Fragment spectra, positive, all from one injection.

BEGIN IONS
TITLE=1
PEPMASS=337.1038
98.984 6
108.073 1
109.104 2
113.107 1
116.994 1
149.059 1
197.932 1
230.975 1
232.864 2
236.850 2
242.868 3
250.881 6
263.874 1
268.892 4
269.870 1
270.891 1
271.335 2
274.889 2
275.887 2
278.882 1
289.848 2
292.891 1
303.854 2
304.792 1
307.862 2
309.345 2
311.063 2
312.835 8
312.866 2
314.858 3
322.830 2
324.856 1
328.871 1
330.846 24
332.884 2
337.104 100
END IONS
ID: Tentative composition C18H18NaO5+. This ion alone may not settle the call. RT 680 s.

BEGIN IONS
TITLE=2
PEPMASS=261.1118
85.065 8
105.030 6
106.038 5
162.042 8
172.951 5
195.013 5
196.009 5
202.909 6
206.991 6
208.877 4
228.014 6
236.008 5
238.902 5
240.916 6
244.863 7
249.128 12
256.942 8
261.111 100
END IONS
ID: Tentative composition C15H17O4+. A better scan would help confirm this. RT 690 s.

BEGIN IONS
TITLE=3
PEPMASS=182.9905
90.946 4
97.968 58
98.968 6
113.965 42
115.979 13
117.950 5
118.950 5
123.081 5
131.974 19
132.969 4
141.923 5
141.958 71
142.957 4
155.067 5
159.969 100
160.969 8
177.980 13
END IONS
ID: Reads as inorganic or metal-containing ion. (p = 0.80). RT 703 s.

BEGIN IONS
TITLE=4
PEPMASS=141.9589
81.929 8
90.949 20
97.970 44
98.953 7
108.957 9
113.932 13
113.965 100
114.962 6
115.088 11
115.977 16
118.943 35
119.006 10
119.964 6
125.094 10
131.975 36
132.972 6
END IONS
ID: Reads as inorganic or metal-containing ion. (p = 0.80). RT 709 s.

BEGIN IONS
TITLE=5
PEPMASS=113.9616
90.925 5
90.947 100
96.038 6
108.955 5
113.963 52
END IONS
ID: Reads as inorganic or metal-containing ion. (p = 0.80). RT 719 s.

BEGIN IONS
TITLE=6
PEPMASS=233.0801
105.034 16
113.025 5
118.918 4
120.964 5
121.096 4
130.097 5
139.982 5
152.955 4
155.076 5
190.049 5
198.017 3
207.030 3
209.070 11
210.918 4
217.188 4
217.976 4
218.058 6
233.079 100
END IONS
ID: Tentative composition C13H13O4+. A better scan would help confirm this. RT 741 s.

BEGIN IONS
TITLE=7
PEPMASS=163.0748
78.984 10
105.034 54 C7H5O+
144.997 7
163.076 100 precursor
END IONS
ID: Likely formula C10H10O2 ([M+H]+, ion C10H11O2+). (p = 0.89). RT 760 s.
Structure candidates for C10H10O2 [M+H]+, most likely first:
  1-hexa-1,3,5-triynoxybutan-2-ol, C#CC#CC#COCC(O)CC, p=0.27
  Allyl benzoate, C=CCOC(=O)c1ccccc1, p=0.08
  Benzoylacetone, CC(=O)CC(=O)c1ccccc1, p=0.07
  none of these, p=0.58

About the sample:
Sample origin: Homo sapiens
MS platform: maXis
Study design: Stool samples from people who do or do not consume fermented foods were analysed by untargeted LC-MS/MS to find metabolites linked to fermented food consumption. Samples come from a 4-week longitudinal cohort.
Run details: material: feces
Data set: Danone fermentation study
Accession: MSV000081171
